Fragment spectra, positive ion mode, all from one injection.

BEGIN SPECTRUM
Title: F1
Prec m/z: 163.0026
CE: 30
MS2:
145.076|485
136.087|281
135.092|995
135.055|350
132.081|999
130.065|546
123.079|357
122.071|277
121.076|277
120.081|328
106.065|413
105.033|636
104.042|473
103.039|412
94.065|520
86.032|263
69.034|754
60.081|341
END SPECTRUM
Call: No confident formula. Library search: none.

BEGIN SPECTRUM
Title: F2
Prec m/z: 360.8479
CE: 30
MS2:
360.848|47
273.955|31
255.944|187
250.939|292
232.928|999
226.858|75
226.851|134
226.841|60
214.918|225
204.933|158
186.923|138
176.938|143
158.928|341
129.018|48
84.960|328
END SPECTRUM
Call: Reads as inorganic or metal-containing ion.

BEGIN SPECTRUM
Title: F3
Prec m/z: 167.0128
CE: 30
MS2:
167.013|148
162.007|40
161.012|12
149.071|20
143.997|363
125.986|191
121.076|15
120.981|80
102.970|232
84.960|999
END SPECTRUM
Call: Reads as inorganic or metal-containing ion.
